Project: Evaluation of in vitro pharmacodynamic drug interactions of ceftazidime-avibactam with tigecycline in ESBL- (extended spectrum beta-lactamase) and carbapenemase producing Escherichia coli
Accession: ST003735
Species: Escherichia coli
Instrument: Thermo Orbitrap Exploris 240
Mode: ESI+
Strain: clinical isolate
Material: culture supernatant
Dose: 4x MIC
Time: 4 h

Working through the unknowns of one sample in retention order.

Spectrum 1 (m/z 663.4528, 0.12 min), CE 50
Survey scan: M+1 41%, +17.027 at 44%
495.265 999 C30H40O4P+
439.203 287 C26H32O4P+
383.142 377
327.079 529
Likely Tris(2,4-di-tert-butylphenyl)phosphate, CC(C)(C)c1ccc(OP(=O)(Oc2ccc(C(C)(C)C)cc2C(C)(C)C)Oc2ccc(C(C)(C)C)cc2C(C)(C)C)c(C(C)(C)C)c1 or a close isomer (C42H63O4P, [M+H]+). Class: Organic phosphoric acids and derivatives.
Ranked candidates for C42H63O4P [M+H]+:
Tris(2,4-di-tert-butylphenyl)phosphate, CC(C)(C)c1ccc(OP(=O)(Oc2ccc(C(C)(C)C)cc2C(C)(C)C)Oc2ccc(C(C)(C)C)cc2C(C)(C)C)c(C(C)(C)C)c1 0.29
tris[2-(2,4,4-trimethylpentan-2-yl)phenyl] phosphate, CC(C)(C)CC(C)(C)c1ccccc1OP(=O)(Oc1ccccc1C(C)(C)CC(C)(C)C)Oc1ccccc1C(C)(C)CC(C)(C)C 0.04
other 0.67

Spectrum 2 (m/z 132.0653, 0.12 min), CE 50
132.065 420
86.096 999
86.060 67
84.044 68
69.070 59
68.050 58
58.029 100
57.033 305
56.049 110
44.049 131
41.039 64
The ion is C5H10NO3+. Much of the strong signal is not assigned to this ion. The spectrum may be mixed.

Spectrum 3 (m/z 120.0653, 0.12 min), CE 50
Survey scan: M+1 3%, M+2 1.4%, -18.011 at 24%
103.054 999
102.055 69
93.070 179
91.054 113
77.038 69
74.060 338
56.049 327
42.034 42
The ion is C4H10NO3+.

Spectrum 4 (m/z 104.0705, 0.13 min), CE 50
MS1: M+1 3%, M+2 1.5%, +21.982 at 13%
104.070 66 precursor
61.011 588
58.065 149 C3H8N+ loss of CH2O2
57.034 54 C3H5O+ loss of CH5NO
56.049 999 C3H6N+ loss of CH4O2
Ion C4H10NO2+, likely [M+H]+ of C4H9NO2; structure open.
Ranked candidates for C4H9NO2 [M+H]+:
(3-aminooxetan-3-yl)methanol, NC1(CO)COC1 0.11
other 0.89

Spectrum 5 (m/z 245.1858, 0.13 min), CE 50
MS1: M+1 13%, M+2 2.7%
122.991 50
120.081 146 C8H10N+
112.006 43
98.097 44 C6H12N+
86.096 999 C5H12N+
70.065 165 C4H8N+
69.070 100 C5H9+
[M+H]+ of C12H24N2O3; a weak lead is H-Leu-Ile-OH, CCC(C)C(NC(=O)C(N)CC(C)C)C(=O)O or something close to it. Class: Carboxylic acids and derivatives.

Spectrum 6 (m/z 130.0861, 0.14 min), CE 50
130.086 210 precursor
84.081 910 C5H10N+ loss of CH2O2
84.044 999 C4H6NO+ loss of C2H6O
56.049 75 C3H6N+ loss of C3H6O2
Tentatively Pipecolic acid, O=C(O)C1CCCCN1 (C6H11NO2, [M+H]+). Class: Carboxylic acids and derivatives. The spectrum may be mixed.
Ranked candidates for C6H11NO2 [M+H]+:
Pipecolic acid, O=C(O)C1CCCCN1 0.70
other 0.30

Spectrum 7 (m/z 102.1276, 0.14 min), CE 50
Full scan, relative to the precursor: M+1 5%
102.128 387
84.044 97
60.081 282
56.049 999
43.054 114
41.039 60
Ion C6H16N+, likely [M+H]+ of C6H15N; structure open.

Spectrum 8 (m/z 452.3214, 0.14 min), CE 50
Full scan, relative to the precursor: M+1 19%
232.150 473
155.070 999 C8H11O3+
111.044 590 C6H7O2+
89.060 840 C4H9O2+
57.070 449 C4H9+
53.058 471
Likely Bis[2-(2-butoxyethoxy)ethyl] hexandioate, CCCCOCCOCCOC(=O)CCCCC(=O)OCCOCCOCCCC or a close isomer (C22H42O8, [M+NH4]+).
Ranked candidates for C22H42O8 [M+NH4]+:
Bis[2-(2-butoxyethoxy)ethyl] hexandioate, CCCCOCCOCCOC(=O)CCCCC(=O)OCCOCCOCCCC 0.36
bis[2-[2-(2-methylpropoxy)ethoxy]ethyl] hexanedioate, CC(C)COCCOCCOC(=O)CCCCC(=O)OCCOCCOCC(C)C 0.04
other 0.60

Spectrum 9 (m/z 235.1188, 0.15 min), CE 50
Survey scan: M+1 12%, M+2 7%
235.118 633 precursor
110.071 999 C5H8N3+ histidine immonium
82.053 143
70.065 468 C4H8N+ pyrrolinium (proline/pyrrolidine immonium)
[M+H]+ of C11H14N4O2, probably Cyclo(his-pro), O=C1C(Cc2cnc[nH]2)N=C(O)C2CCCN12. Class: Carboxylic acids and derivatives.
Ranked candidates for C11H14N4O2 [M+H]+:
Cyclo(his-pro), O=C1C(Cc2cnc[nH]2)N=C(O)C2CCCN12 0.85
other 0.15

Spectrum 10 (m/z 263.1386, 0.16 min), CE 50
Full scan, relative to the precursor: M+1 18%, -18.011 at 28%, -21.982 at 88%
233.825 48
135.012 53
86.097 71 C5H12N+
70.065 999 C4H8N+
Tentative composition C14H19N2O3+.
Ranked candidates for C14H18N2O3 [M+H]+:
Prolylyphenylalanine, O=C(O)C(Cc1ccccc1)NC(=O)C1CCCN1 0.29
other 0.71

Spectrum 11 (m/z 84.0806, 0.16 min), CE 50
84.081 999 precursor
63.885 40
56.049 337 C3H6N+ loss of C2H4
55.054 49 C4H7+ loss of CH3N
Ion C5H10N+, likely [M+H]+ of C5H9N; structure open.
Ranked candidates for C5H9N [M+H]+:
Pentanenitrile, CCCCC#N 0.08
2-Methylbutyronitrile, CCC(C)C#N 0.03
other 0.89

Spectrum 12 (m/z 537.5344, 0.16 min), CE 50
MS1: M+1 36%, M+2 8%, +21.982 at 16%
282.279 999 C18H36NO+
281.296 160 C18H37N2+
223.171 57
201.959 70
170.988 59
164.089 60
Tentative composition C34H69N2O2+.
Ranked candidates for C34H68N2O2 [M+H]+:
N-[2-(hexadecanoylamino)ethyl]hexadecanamide, CCCCCCCCCCCCCCCC(=O)NCCNC(=O)CCCCCCCCCCCCCCC 0.46
2-hexyl-N-[2-(2-hexyldecanoylamino)ethyl]decanamide, CCCCCCCCC(CCCCCC)C(=O)NCCNC(=O)C(CCCCCC)CCCCCCCC 0.05
other 0.49

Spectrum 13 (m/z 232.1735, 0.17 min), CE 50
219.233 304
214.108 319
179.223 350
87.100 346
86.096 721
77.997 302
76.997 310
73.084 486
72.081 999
The ion is C11H23N2O3+. The selected precursor is its M+1 isotope peak.

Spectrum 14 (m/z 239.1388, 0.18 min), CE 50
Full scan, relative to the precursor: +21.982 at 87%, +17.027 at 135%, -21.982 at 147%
111.060 258
104.959 242
98.060 999 C5H8NO+
70.065 367 C4H8N+
Ion C12H19N2O3+, likely [M+H]+ of C12H18N2O3; structure open.

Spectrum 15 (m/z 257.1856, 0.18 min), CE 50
126.055 131 C6H8NO2+
98.096 999 C6H12N+
98.060 751 C5H8NO+
70.065 459 C4H8N+
Tentative composition C13H25N2O3+. The spectrum may be mixed.

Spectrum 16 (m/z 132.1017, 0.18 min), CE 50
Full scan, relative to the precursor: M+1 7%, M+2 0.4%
86.096 999 C5H12N+ loss of CH2O2
86.060 66 C4H8NO+ loss of C2H6O
84.044 65 C4H6NO+ loss of C2H8O
69.070 48 C5H9+ loss of CH5NO2
68.050 55 C4H6N+ loss of C2H8O2
58.029 107 C2H4NO+ loss of C4H10O
57.033 330 C3H5O+ loss of C3H9NO
56.049 130 C3H6N+ loss of C3H8O2
44.049 124 C2H6N+ loss of C4H8O2
41.039 53 C3H5+ loss of C3H9NO2
Likely Leucine, CC(C)CC(N)C(=O)O or a close isomer (C6H13NO2, [M+H]+). Class: Carboxylic acids and derivatives.
Ranked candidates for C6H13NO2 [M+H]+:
Leucine, CC(C)CC(N)C(=O)O 0.83
other 0.17

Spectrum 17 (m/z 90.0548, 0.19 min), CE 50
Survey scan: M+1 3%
90.055 43 precursor
44.049 999 C2H6N+ loss of CH2O2
Tentatively Alanine, CC(N)C(=O)O (C3H7NO2, [M+H]+). Class: Carboxylic acids and derivatives.
Ranked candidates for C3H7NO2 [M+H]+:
Alanine, CC(N)C(=O)O 0.51
Sarcosine, CNCC(=O)O 0.13
other 0.36

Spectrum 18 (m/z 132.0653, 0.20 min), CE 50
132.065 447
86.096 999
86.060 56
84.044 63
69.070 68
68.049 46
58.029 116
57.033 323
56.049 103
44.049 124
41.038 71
The ion is C5H10NO3+. The spectrum may be mixed.

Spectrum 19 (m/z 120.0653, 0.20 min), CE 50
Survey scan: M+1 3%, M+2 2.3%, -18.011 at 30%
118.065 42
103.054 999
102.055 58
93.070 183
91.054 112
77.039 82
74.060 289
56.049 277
The ion is C4H10NO3+.
